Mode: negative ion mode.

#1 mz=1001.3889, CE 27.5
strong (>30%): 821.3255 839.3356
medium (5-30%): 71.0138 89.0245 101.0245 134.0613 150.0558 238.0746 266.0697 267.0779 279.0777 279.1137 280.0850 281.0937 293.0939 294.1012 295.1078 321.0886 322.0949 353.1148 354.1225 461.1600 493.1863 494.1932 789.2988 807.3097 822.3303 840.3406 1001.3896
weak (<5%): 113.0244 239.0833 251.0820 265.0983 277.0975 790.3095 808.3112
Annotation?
Neutral losses: C6H10O5 to 839.3356, C6H12O6 to 821.3255. Fragments with one fitting formula: 101.0245 C4H5O3-, 89.0245 C3H5O3-, 71.0138 C3H3O2-. Formula: undetermined. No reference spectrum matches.

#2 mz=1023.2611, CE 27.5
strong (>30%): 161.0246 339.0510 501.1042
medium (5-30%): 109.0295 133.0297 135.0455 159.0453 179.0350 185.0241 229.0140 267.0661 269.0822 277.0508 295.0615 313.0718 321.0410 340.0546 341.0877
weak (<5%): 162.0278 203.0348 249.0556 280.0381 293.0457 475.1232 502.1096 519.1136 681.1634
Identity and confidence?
Best ion formula, uncertain: C45H51O27-.
Assigned peaks: 501.1042 C24H21O12- | 341.0877 C15H17O9- | 339.0510 C18H11O7- | 313.0718 C17H13O6- | 295.0615 C17H11O5- | 277.0508 C17H9O4- | 269.0822 C16H13O4- | 267.0661 C16H11O4- | 249.0556 C16H9O3- | 203.0348 C11H7O4- | 179.0350 C9H7O4- | 161.0246 C9H5O3- | 159.0453 C10H7O2- | 135.0455 C8H7O2- | 133.0297 C8H5O2- | 109.0295 C6H5O2-

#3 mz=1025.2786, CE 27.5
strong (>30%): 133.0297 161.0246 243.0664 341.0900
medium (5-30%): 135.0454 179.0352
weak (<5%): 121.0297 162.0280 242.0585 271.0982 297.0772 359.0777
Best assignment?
Best ion formula, uncertain: C45H53O27-.
Assigned peaks: 359.0777 C18H15O8- | 297.0772 C17H13O5- | 243.0664 C14H11O4- | 179.0352 C9H7O4- | 161.0246 C9H5O3- | 135.0454 C8H7O2- | 133.0297 C8H5O2-

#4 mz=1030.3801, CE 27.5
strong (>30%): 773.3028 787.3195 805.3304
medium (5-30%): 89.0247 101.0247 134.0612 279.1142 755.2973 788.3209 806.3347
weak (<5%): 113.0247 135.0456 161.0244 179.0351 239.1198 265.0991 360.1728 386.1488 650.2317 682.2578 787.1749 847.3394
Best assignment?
Fragments with one fitting formula: 101.0247 C4H5O3-, 89.0247 C3H5O3-. Formula: undetermined. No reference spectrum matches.

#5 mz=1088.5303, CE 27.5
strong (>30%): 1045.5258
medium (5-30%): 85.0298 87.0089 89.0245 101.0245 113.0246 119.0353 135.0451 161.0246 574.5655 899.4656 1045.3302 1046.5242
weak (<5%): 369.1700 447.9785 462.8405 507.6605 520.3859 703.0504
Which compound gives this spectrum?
Neutral losses: HNCO to 1045.5258. Fragments with one fitting formula: 119.0353 C4H7O4-, 113.0246 C5H5O3-, 101.0245 C4H5O3-, 89.0245 C3H5O3-, 87.0089 C3H3O3-, 85.0298 C4H5O2-. Formula: undetermined. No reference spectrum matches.

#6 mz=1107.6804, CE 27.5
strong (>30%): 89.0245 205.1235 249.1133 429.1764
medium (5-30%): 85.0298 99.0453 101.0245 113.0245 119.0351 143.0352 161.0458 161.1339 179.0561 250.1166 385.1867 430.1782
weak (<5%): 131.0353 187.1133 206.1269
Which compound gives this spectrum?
Fragments with one fitting formula: 161.1339 C12H17-, 161.0458 C6H9O5-, 143.0352 C6H7O4-, 119.0351 C4H7O4-, 113.0245 C5H5O3-, 101.0245 C4H5O3-, 99.0453 C5H7O2-, 89.0245 C3H5O3-, 85.0298 C4H5O2-. Possible markers: 113.0245 (hexuronic acid or hexose fragment), 89.0245 (lactate). Formula: undetermined. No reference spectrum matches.

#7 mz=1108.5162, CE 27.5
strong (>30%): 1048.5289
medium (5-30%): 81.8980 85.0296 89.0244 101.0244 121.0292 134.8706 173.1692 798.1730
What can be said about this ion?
Fragments with one fitting formula: 101.0244 C4H5O3-, 89.0244 C3H5O3-, 85.0296 C4H5O2-. Possible markers: 89.0244 (lactate). Formula: undetermined. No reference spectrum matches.

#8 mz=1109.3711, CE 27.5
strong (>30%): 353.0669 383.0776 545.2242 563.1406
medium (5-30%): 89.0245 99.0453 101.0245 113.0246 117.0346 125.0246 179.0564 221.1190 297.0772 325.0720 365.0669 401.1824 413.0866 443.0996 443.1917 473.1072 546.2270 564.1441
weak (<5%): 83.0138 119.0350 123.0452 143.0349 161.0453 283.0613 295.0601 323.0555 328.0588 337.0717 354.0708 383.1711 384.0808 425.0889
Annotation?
Fragments with one fitting formula: 125.0246 C6H5O3-, 113.0246 C5H5O3-, 101.0245 C4H5O3-, 99.0453 C5H7O2-, 89.0245 C3H5O3-. Formula: undetermined. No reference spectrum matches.

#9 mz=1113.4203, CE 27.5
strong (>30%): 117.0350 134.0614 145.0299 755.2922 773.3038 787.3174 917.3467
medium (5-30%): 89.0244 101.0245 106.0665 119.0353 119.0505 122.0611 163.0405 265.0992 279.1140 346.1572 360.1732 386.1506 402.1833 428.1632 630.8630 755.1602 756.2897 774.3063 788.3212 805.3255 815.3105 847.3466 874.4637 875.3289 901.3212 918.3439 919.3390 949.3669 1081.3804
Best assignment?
Fragments with one fitting formula: 122.0611 C7H8NO-, 119.0353 C4H7O4-, 106.0665 C7H8N-, 101.0245 C4H5O3-, 89.0244 C3H5O3-. Formula: undetermined. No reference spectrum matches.

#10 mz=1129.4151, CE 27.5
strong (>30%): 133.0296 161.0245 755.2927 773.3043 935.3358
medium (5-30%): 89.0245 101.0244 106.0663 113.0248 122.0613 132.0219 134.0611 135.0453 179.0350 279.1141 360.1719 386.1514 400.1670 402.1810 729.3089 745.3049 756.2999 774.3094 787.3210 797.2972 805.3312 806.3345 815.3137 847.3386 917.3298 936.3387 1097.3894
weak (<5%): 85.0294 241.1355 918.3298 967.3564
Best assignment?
Neutral losses: CH4O to 1097.3894. Fragments with one fitting formula: 134.0611 C8H8NO-, 122.0613 C7H8NO-, 113.0248 C5H5O3-, 106.0663 C7H8N-, 101.0244 C4H5O3-, 89.0245 C3H5O3-. Formula: undetermined. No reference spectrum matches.

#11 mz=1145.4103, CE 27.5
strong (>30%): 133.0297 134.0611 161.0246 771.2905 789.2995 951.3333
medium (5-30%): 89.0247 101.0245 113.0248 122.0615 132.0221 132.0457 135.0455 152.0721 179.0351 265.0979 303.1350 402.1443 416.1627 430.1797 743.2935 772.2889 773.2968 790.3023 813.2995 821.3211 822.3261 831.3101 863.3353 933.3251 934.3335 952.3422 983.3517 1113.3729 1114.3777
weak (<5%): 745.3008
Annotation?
Fragments with one fitting formula: 152.0721 C8H10NO2-, 134.0611 C8H8NO-, 122.0615 C7H8NO-, 113.0248 C5H5O3-, 101.0245 C4H5O3-, 89.0247 C3H5O3-. Formula: undetermined. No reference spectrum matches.

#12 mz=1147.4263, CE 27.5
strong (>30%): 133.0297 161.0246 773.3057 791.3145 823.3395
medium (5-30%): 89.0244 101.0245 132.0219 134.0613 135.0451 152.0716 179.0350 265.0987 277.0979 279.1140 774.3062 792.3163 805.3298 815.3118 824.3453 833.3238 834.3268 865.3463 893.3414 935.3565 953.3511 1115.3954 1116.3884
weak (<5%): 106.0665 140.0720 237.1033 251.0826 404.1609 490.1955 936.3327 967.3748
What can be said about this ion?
Fragments with one fitting formula: 152.0716 C8H10NO2-, 101.0245 C4H5O3-, 89.0244 C3H5O3-. Formula: undetermined. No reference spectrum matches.

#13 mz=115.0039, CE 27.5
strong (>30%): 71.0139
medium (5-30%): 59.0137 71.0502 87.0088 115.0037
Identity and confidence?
Likely Fumaric acid, O=C(O)C=CC(=O)O (C4H4O4, [M-H]-).
Assigned peaks: 115.0037 precursor | 87.0088 C3H3O3- (loss of CO) | 71.0139 C3H3O2- (loss of CO2) | 59.0137 C2H3O2- acetate or sugar cross-ring ion
Chance of each structure for C4H4O4 [M-H]-: 0.81 Fumaric acid, O=C(O)C=CC(=O)O | 0.19 something else

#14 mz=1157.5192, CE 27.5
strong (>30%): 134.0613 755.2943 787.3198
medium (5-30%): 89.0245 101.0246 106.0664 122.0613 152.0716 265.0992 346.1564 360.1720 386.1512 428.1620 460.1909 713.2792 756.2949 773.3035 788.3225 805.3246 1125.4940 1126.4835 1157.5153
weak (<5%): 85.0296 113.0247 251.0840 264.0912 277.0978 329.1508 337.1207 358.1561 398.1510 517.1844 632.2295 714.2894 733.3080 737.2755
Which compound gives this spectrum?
Neutral losses: CH4O to 1125.4940. Fragments with one fitting formula: 152.0716 C8H10NO2-, 122.0613 C7H8NO-, 106.0664 C7H8N-, 101.0246 C4H5O3-, 89.0245 C3H5O3-. Formula: undetermined. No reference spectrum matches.

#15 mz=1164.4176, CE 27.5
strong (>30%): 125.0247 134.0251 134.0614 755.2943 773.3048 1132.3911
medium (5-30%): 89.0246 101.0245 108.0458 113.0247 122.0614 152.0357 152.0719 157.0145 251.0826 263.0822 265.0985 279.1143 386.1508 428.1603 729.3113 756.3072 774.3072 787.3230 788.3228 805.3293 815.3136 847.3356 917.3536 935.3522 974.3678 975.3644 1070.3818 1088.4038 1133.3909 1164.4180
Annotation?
Neutral losses: CH4O to 1132.3911. Fragments with one fitting formula: 157.0145 C6H5O5-, 152.0719 C8H10NO2-, 125.0247 C6H5O3-, 122.0614 C7H8NO-, 113.0247 C5H5O3-, 108.0458 C6H6NO-, 101.0245 C4H5O3-, 89.0246 C3H5O3-. Possible markers: 113.0247 (hexuronic acid or hexose fragment). Formula: undetermined. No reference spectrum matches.
